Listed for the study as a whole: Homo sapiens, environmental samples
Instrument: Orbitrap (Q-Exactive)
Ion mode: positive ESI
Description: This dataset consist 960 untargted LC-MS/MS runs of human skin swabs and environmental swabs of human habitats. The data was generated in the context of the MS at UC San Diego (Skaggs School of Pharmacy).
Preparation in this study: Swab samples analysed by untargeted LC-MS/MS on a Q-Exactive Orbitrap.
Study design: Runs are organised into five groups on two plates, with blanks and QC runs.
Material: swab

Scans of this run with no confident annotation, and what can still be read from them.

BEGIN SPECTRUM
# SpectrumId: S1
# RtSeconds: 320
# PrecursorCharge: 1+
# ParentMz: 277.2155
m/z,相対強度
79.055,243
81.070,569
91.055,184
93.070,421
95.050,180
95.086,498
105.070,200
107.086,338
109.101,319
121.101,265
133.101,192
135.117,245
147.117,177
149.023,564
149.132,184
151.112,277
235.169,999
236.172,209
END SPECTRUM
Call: Neutral losses: C3H6 to 235.169. By mass alone: 151.112 C10H15O+, 149.132 C11H17+, 147.117 C11H15+, 135.117 C10H15+, 133.101 C10H13+, 121.101 C9H13+, 109.101 C8H13+, 107.086 C8H11+, 105.070 C8H9+, 95.086 C7H11+, 95.050 C6H7O+, 93.070 C7H9+, 91.055 C7H7+, 81.070 C6H9+, 79.055 C6H7+. Often a marker: 91.055 (benzyl or tropylium); isomers are possible. Formula: undetermined. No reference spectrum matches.

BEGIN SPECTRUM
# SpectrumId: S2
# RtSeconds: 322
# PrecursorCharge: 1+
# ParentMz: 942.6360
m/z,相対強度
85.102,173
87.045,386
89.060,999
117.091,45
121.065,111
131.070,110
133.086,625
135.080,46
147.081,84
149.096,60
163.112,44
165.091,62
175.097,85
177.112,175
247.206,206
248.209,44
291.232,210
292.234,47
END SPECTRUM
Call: [M+NH4]+ of C47H88O17; a weak lead is CCCCCCCCCc1ccc(OCCOCCOCCOCCOCCOCCOCCOCCOCCOCCOCCOCCOCCOCCOCCOCCO)cc1 or something close to it.
Possible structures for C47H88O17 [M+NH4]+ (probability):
- CCCCCCCCCc1ccc(OCCOCCOCCOCCOCCOCCOCCOCCOCCOCCOCCOCCOCCOCCOCCOCCO)cc1 (37%)
- CCCCCCC(C)(C)c1ccc(OCCOCCOCCOCCOCCOCCOCCOCCOCCOCCOCCOCCOCCOCCOCCOCCO)cc1 (7%)
- CCCCCC(C)(CC)c1ccc(OCCOCCOCCOCCOCCOCCOCCOCCOCCOCCOCCOCCOCCOCCOCCOCCO)cc1 (6%)
- CCCC(C)(CC(C)C)c1ccc(OCCOCCOCCOCCOCCOCCOCCOCCOCCOCCOCCOCCOCCOCCOCCOCCO)cc1 (6%)
- something else (44%)
Fragment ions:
- m/z 291.232 C19H31O2+
- m/z 247.206 C17H27O+
- m/z 177.112 C8H17O4+
- m/z 175.097 C8H15O4+
- m/z 165.091 C10H13O2+
- m/z 163.112 C11H15O+
- m/z 149.096 C10H13O+
- m/z 147.081 C10H11O+
- m/z 133.086 C6H13O3+
- m/z 131.070 C6H11O3+
- m/z 121.065 C8H9O+
- m/z 117.091 C6H13O2+
- m/z 89.060 C4H9O2+
- m/z 87.045 C4H7O2+
- m/z 85.102 C6H13+

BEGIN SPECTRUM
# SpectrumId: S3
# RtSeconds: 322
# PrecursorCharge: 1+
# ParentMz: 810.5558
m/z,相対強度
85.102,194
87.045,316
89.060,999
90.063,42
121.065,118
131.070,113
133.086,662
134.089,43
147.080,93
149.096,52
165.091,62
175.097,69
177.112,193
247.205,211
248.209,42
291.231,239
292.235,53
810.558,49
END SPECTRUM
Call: [M+NH4]+ of C41H76O14; a weak lead is CCCCCCCCCc1ccc(OCCOCCOCCOCCOCCOCCOCCOCCOCCOCCOCCOCCOCCO)cc1 or something close to it.
Possible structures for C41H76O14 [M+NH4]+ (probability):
- CCCCCCCCCc1ccc(OCCOCCOCCOCCOCCOCCOCCOCCOCCOCCOCCOCCOCCO)cc1 (23%)
- CCCCCCC(C)(C)c1ccc(OCCOCCOCCOCCOCCOCCOCCOCCOCCOCCOCCOCCOCCO)cc1 (5%)
- CCC(C)CCC(CC)c1ccc(OCCOCCOCCOCCOCCOCCOCCOCCOCCOCCOCCOCCOCCO)cc1 (5%)
- CCCCCC(C)(CC)c1ccc(OCCOCCOCCOCCOCCOCCOCCOCCOCCOCCOCCOCCOCCO)cc1 (3%)
- something else (64%)
Fragment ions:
- m/z 810.558 C41H80NO14+ (precursor)
- m/z 291.231 C19H31O2+
- m/z 247.205 C17H27O+
- m/z 177.112 C8H17O4+
- m/z 175.097 C8H15O4+
- m/z 165.091 C10H13O2+
- m/z 149.096 C10H13O+
- m/z 147.080 C10H11O+
- m/z 133.086 C6H13O3+
- m/z 131.070 C6H11O3+
- m/z 121.065 C8H9O+
- m/z 89.060 C4H9O2+
- m/z 87.045 C4H7O2+
- m/z 85.102 C6H13+

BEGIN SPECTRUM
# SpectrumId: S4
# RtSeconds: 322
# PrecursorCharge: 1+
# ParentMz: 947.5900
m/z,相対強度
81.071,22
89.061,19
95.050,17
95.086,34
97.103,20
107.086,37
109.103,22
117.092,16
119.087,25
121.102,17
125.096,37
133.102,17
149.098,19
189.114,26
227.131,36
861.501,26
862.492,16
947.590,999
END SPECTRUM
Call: The ion is C47H88NaO17+. This ion alone may not settle the call.

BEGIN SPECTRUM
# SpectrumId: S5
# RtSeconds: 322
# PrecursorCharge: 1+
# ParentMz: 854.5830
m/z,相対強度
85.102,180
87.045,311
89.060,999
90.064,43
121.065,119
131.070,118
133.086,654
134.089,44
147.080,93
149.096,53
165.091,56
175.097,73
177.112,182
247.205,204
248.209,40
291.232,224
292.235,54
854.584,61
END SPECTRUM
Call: [M+NH4]+ of C43H80O15; a weak lead is CCCCCCCCCc1ccc(OCCOCCOCCOCCOCCOCCOCCOCCOCCOCCOCCOCCOCCOCCO)cc1 or something close to it.
Possible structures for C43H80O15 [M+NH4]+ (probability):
- CCCCCCCCCc1ccc(OCCOCCOCCOCCOCCOCCOCCOCCOCCOCCOCCOCCOCCOCCO)cc1 (33%)
- CCC(C)CCC(CC)c1ccc(OCCOCCOCCOCCOCCOCCOCCOCCOCCOCCOCCOCCOCCOCCO)cc1 (6%)
- CCCCCCC(C)(C)c1ccc(OCCOCCOCCOCCOCCOCCOCCOCCOCCOCCOCCOCCOCCOCCO)cc1 (4%)
- something else (57%)
Fragment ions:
- m/z 854.584 C43H84NO15+ (precursor)
- m/z 291.232 C19H31O2+
- m/z 247.205 C17H27O+
- m/z 177.112 C8H17O4+
- m/z 175.097 C8H15O4+
- m/z 165.091 C10H13O2+
- m/z 149.096 C10H13O+
- m/z 147.080 C10H11O+
- m/z 133.086 C6H13O3+
- m/z 131.070 C6H11O3+
- m/z 121.065 C8H9O+
- m/z 89.060 C4H9O2+
- m/z 87.045 C4H7O2+
- m/z 85.102 C6H13+

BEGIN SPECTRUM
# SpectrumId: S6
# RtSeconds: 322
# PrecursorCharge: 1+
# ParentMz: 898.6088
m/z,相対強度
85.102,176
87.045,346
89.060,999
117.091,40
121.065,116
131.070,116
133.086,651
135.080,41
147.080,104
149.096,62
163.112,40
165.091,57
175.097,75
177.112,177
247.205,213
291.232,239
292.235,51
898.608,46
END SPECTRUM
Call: [M+NH4]+ of C45H84O16; a weak lead is CCCCCCCCCc1ccc(OCCOCCOCCOCCOCCOCCOCCOCCOCCOCCOCCOCCOCCOCCOCCO)cc1 or something close to it.
Possible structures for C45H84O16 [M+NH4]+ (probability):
- CCCCCCCCCc1ccc(OCCOCCOCCOCCOCCOCCOCCOCCOCCOCCOCCOCCOCCOCCOCCO)cc1 (39%)
- CCC(C)CCC(CC)c1ccc(OCCOCCOCCOCCOCCOCCOCCOCCOCCOCCOCCOCCOCCOCCOCCO)cc1 (4%)
- something else (57%)
Fragment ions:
- m/z 898.608 C45H88NO16+ (precursor)
- m/z 291.232 C19H31O2+
- m/z 247.205 C17H27O+
- m/z 177.112 C8H17O4+
- m/z 175.097 C8H15O4+
- m/z 165.091 C10H13O2+
- m/z 163.112 C11H15O+
- m/z 149.096 C10H13O+
- m/z 147.080 C10H11O+
- m/z 133.086 C6H13O3+
- m/z 131.070 C6H11O3+
- m/z 121.065 C8H9O+
- m/z 117.091 C6H13O2+
- m/z 89.060 C4H9O2+
- m/z 87.045 C4H7O2+
- m/z 85.102 C6H13+

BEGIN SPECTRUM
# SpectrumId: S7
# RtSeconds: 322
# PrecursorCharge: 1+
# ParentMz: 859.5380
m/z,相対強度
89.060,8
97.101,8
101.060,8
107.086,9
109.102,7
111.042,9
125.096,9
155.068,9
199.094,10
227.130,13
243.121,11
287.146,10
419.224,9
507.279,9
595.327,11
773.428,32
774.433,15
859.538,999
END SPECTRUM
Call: [M+Na]+ of C43H80O15; a weak lead is CCCCCCCCCc1ccc(OCCOCCOCCOCCOCCOCCOCCOCCOCCOCCOCCOCCOCCOCCO)cc1 or something close to it. This ion alone may not settle the call.
Fragment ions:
- m/z 859.538 C43H80NaO15+ (precursor)
- m/z 773.428 C37H66NaO15+ loss of C6H14
- m/z 419.224 C18H36NaO9+
- m/z 243.121 C10H20NaO5+
- m/z 199.094 C8H16NaO4+
- m/z 155.068 C6H12NaO3+
- m/z 111.042 C4H8NaO2+
- m/z 109.102 C8H13+
- m/z 107.086 C8H11+
- m/z 101.060 C5H9O2+
- m/z 97.101 C7H13+
- m/z 89.060 C4H9O2+

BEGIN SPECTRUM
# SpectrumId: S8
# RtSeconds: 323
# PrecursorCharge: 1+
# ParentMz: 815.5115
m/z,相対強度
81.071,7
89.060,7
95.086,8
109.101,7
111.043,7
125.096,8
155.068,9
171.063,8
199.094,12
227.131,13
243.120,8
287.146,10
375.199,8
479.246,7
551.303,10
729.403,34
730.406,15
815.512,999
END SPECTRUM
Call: [M+Na]+ of C41H76O14; a weak lead is CCCCCCCCCc1ccc(OCCOCCOCCOCCOCCOCCOCCOCCOCCOCCOCCOCCOCCO)cc1 or something close to it. This ion alone may not settle the call.
Fragment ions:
- m/z 815.512 C41H76NaO14+ (precursor)
- m/z 729.403 C35H62NaO14+ loss of C6H14
- m/z 479.246 C20H40NaO11+
- m/z 375.199 C16H32NaO8+
- m/z 287.146 C12H24NaO6+
- m/z 243.120 C10H20NaO5+
- m/z 199.094 C8H16NaO4+
- m/z 171.063 C6H12NaO4+
- m/z 155.068 C6H12NaO3+
- m/z 109.101 C8H13+
- m/z 95.086 C7H11+
- m/z 89.060 C4H9O2+
- m/z 81.071 C6H9+
